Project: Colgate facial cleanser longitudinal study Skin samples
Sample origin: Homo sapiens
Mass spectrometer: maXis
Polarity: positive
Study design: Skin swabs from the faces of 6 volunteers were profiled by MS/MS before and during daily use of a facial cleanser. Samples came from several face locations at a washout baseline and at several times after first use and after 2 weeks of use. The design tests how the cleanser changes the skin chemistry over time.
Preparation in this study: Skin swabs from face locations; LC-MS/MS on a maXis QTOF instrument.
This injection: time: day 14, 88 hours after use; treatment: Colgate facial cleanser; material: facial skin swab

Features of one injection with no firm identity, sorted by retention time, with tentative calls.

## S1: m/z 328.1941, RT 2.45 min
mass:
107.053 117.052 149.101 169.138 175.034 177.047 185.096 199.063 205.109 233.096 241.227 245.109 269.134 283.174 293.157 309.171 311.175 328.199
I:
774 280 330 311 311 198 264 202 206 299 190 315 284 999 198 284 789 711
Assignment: Precursor loses H2O + NH3 to 293.157, CH3NO to 283.174. No formula scored well. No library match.

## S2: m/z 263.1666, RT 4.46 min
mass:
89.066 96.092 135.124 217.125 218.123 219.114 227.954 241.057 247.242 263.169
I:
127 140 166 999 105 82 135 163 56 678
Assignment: Precursor loses C2H6O to 217.125. Ranked ion formulas (unconfirmed): C13H27O3S+ (score 0.09, explains 37%). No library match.

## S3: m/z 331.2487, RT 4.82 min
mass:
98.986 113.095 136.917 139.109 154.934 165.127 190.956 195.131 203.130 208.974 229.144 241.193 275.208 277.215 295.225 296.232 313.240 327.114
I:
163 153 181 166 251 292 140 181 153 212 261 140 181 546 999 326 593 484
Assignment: Best ion formula, uncertain: C18H35O5+.

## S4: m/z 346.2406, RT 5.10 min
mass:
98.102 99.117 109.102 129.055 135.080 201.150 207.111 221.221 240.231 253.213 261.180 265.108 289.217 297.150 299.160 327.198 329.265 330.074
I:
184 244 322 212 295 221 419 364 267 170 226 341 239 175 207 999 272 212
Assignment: Fragments with one fitting formula: 109.102 C8H13+, 99.117 C7H15+. No formula scored well. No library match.

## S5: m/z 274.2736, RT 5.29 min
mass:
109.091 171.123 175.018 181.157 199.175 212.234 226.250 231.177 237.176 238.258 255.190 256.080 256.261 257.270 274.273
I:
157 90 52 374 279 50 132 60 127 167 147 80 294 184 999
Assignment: Best ion formula, uncertain: C16H36NO2+.

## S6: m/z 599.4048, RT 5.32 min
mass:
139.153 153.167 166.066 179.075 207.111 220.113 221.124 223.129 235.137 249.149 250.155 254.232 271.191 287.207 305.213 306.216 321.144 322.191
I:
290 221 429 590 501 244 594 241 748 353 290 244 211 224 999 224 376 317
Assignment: No formula scored well. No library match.

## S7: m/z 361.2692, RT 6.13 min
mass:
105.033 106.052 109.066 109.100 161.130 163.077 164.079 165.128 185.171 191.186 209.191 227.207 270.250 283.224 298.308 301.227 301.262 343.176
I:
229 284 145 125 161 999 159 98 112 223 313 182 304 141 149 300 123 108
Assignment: Precursor loses C6H6 to 283.224. Fragments with one fitting formula: 165.128 C11H17O+, 109.066 C7H9O+. No formula scored well. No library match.

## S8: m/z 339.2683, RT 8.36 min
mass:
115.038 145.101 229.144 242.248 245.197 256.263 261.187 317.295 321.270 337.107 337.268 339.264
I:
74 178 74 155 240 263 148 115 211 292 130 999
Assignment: Best ion formula, uncertain: C22H36NaO+. Another ion of the same compound would help confirm this.

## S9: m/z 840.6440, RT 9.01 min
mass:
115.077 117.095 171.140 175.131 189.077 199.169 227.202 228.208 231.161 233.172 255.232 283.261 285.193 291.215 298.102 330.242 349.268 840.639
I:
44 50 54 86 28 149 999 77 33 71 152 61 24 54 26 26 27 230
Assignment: Tentatively CCCCCCCCCCCC(=O)OCCOCCOCCOCCOCCOCCOCCOCCOCCOCCOC(=O)CCCCCCCCCCC or a related isomer (C44H86O13, [M+NH4]+).
Peak formulas, by exact mass: 840.639: precursor; 291.215: C15H31O5+; 283.261: C18H35O2+; 255.232: C16H31O2+; 227.202: C14H27O2+; 199.169: C12H23O2+; 175.131: C9H19O3+
Structure candidates for C44H86O13 [M+NH4]+, most likely first: CCCCCCCCCCCC(=O)OCCOCCOCCOCCOCCOCCOCCOCCOCCOCCOC(=O)CCCCCCCCCCC, p=39%; CCCCCCCCCCCCCC(=O)OCCOCCOCCOCCOCCOCCOCCOCCOCCOCCOC(=O)CCCCCCCCC (in silico), p=7%; other, p=54%

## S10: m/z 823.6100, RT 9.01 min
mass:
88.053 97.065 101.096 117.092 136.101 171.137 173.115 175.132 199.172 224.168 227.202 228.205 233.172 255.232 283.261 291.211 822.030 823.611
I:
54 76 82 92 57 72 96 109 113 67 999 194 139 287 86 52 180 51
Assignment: Ion formula C44H87O13+; adduct and structure open. Another ion of the same compound would help confirm this.

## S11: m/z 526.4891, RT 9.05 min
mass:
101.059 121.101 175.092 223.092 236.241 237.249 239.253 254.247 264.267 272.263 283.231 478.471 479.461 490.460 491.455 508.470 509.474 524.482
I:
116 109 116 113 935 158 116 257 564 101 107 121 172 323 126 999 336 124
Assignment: Precursor loses H2O + NH3 to 491.455. Fragments with one fitting formula: 121.101 C9H13+. No formula scored well. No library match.

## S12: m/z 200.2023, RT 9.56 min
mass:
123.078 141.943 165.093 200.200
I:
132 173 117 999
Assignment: Ion formula C12H26NO+; adduct and structure open. This scan alone may not settle the call.
